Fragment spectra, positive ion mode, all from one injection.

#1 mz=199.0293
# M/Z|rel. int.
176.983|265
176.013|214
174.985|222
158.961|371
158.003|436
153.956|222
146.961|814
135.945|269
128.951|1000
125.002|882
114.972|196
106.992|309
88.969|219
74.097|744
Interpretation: Reads as inorganic or metal-containing ion. A better scan would help confirm this. Retention 2.8 min.

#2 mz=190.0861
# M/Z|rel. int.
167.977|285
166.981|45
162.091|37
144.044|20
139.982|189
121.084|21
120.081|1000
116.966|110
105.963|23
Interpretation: [M+H-H2O]+ of C11H13NO3; best candidate, uncertain: N-acetylphenylalanine, CC(=O)NC(Cc1ccccc1)C(=O)O. Class: Carboxylic acids and derivatives. Retention 2.7 min.
Assigned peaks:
- 120.081: C8H10N+ (loss of C3H2O2)
Candidates, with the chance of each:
- N-acetylphenylalanine, CC(=O)NC(Cc1ccccc1)C(=O)O as [M+H-H2O]+: 60%
- 4-benzyl-2-methyl-4H-1,3-oxazol-5-one, CC1=NC(Cc2ccccc2)C(=O)O1 as [M+H]+: 7%
- not listed: 33%

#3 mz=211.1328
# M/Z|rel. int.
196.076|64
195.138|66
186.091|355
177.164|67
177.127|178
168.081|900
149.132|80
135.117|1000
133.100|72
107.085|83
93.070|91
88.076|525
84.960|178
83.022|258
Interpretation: Composition C12H19O3+; not identified further. Some main peaks are unassigned, so the spectrum may be mixed. Retention 2.7 min.

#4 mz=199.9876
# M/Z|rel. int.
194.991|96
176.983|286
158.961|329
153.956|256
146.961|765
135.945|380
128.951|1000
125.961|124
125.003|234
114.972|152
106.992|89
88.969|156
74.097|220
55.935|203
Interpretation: Reads as inorganic or metal-containing ion. Retention 2.7 min.

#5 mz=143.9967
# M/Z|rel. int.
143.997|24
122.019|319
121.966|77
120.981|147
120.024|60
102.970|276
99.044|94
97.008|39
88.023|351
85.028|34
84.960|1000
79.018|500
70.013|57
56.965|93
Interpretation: Reads as inorganic or metal-containing ion. A better scan would help confirm this. Retention 2.7 min.

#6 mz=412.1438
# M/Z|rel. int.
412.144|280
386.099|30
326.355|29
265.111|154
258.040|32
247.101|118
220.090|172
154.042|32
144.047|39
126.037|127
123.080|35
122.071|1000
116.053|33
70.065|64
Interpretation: Fragments with one fitting formula: 122.071 C6H8N3+, 70.065 C4H8N+. Ranked ion formulas (unconfirmed): C20H22N5O3S+, score 0.45. Retention 2.8 min.

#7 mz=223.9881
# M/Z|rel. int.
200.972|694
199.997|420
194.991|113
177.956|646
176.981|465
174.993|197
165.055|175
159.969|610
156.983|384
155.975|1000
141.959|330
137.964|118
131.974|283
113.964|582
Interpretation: Reads as inorganic or metal-containing ion. Retention 2.8 min.

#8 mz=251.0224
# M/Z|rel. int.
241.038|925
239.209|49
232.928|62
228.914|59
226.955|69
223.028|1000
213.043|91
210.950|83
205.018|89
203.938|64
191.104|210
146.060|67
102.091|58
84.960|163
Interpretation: Reads as calcium adduct ion (CaC10H11O5+). Retention 2.7 min.

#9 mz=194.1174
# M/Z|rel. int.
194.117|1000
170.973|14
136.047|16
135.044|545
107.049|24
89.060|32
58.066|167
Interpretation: [M]+ of C11H16NO2; best candidate, uncertain: (4-carboxyphenyl)methyl-trimethylazanium, C[N+](C)(C)Cc1ccc(C(=O)O)cc1. Retention 2.7 min.
Assigned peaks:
- 58.066: C3H8N+
- 107.049: C7H7O+ (loss of C4H9NO)
- 135.044: C8H7O2+ (loss of C3H9N)
- 194.117: C11H16NO2+ (precursor)
Candidates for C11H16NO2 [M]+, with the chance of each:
- (4-carboxyphenyl)methyl-trimethylazanium, C[N+](C)(C)Cc1ccc(C(=O)O)cc1: 58%
- (3-carboxyphenyl)methyl-trimethylazanium, C[N+](C)(C)Cc1cccc(C(=O)O)c1: 6%
- not listed: 36%

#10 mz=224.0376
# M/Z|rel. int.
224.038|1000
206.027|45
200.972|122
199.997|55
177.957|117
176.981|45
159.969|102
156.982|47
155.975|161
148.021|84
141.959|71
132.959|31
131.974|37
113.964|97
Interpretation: Reads as inorganic or metal-containing ion. Retention 2.6 min.

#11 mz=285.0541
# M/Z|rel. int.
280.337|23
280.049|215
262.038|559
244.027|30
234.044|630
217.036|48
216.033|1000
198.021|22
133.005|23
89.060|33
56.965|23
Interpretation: Reads as calcium adduct ion (CaC13H13N2O3+). Retention 2.8 min.

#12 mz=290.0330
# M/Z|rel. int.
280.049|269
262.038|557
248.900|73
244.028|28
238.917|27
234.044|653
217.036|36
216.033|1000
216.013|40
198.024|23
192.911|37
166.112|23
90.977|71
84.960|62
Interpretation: Reads as calcium adduct ion (CaC12H12NO5+). Retention 2.8 min.

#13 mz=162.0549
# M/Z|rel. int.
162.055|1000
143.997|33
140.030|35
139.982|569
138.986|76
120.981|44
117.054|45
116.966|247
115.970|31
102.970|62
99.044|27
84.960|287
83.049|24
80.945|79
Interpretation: Reads as magnesium adduct ion (MgC3H12N3OS+). Retention 2.8 min.

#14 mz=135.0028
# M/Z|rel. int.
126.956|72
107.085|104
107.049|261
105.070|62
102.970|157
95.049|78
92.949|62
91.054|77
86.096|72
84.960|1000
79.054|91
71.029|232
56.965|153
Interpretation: No annotation. Retention 2.8 min.

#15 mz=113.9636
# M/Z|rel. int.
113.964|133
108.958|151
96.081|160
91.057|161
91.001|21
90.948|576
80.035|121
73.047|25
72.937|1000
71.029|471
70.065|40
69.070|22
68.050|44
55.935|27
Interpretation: Reads as iron adduct ion (FeC2H4NO+). Retention 2.6 min.

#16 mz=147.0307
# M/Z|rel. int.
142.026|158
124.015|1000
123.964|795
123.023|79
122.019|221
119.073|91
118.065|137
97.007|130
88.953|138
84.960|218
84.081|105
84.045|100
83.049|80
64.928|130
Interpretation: Fragments with one fitting formula: 84.045 C4H6NO+, 83.049 C5H7O+. Retention 2.8 min.

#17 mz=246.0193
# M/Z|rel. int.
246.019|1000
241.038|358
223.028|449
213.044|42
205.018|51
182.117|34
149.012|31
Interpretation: Reads as metal adduct ion. Retention 2.6 min.

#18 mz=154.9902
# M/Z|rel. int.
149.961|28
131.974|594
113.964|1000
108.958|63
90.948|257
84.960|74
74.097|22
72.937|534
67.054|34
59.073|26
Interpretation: Reads as inorganic or metal-containing ion. Retention 2.7 min.

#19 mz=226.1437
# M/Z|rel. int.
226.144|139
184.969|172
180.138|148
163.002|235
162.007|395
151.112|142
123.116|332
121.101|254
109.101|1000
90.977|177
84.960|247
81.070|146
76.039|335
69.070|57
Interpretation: Ion C12H20NO3+, likely [M+H]+ of C12H19NO3; structure open. Class: Carboxylic acids and derivatives. Retention 2.7 min.
Assigned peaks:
- 69.070: C5H9+
- 76.039: C2H6NO2+
- 81.070: C6H9+
- 109.101: C8H13+
- 121.101: C9H13+
- 123.116: C9H15+
- 151.112: C10H15O+ (loss of C2H5NO2)
- 180.138: C11H18NO+ (loss of CH2O2)
- 226.144: C12H20NO3+ (precursor)

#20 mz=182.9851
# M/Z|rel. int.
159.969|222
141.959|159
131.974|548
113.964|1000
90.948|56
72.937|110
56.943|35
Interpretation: Reads as inorganic or metal-containing ion. Retention 2.8 min.

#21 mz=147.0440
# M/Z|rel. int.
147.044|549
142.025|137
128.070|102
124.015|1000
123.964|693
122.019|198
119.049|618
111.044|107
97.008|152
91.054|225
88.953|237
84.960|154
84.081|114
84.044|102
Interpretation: Neutral losses: CO to 119.049. Fragments with one fitting formula: 91.054 C7H7+, 84.081 C5H10N+, 84.044 C4H6NO+. Commonly read as 91.054 (benzyl or tropylium), though other structures fit. Retention 2.6 min.

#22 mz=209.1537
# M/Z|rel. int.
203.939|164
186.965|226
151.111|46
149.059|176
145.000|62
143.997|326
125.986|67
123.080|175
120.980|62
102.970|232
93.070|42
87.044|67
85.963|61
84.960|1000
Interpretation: Composition C13H21O2+; not identified further. A better scan would help confirm this. Some main peaks are unassigned, so the spectrum may be mixed. Retention 2.9 min.

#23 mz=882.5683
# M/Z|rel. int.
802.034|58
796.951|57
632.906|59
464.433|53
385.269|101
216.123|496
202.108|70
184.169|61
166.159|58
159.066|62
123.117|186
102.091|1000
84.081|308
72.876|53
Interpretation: Fragments with one fitting formula: 166.159 C11H20N+, 123.117 C9H15+, 102.091 C5H12NO+, 84.081 C5H10N+. Commonly read as 84.081 (lysine or pipecolate immonium), though other structures fit. Retention 2.8 min.

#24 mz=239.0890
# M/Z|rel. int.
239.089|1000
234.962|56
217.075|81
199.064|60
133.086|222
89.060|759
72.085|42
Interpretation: Ion C10H16NaO5+, likely [M+Na]+ of C10H16O5; structure open. A better scan would help confirm this. Retention 2.8 min.
Assigned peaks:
- 89.060: C4H9O2+
- 133.086: C6H13O3+
- 239.089: C10H16NaO5+ (precursor)

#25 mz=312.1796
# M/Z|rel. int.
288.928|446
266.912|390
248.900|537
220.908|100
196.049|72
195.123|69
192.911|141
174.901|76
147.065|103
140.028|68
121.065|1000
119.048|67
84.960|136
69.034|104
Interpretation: Fragments with one fitting formula: 147.065 C6H11O4+, 121.065 C8H9O+, 69.034 C4H5O+. Retention 2.7 min.

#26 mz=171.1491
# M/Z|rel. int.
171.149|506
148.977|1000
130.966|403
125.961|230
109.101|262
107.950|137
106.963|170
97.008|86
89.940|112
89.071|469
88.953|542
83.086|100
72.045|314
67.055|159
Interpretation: Ion C9H19N2O+, likely [M+H]+ of C9H18N2O; structure open. Some main peaks are unassigned, so the spectrum may be mixed. Retention 2.6 min.

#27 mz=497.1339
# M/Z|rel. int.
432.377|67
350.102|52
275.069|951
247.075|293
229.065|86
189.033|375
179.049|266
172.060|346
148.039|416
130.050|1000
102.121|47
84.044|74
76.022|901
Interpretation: Ion C20H25N4O9S+, likely [M+H]+ of C20H24N4O9S; structure open. Class: Carboxylic acids and derivatives. Retention 2.7 min.
Assigned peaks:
- 76.022: C2H6NS+
- 84.044: C4H6NO+
- 130.050: C5H8NO3+
- 148.039: C8H6NO2+
- 172.060: C7H10NO4+
- 350.102: C12H20N3O7S+

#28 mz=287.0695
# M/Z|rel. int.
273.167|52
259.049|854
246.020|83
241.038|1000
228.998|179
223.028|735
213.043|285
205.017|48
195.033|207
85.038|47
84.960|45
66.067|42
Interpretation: Reads as metal adduct ion. Retention 2.7 min.

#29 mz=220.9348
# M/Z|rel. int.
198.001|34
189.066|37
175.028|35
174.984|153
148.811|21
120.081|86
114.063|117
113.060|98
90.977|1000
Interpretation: No confident match or formula. Retention 2.9 min.
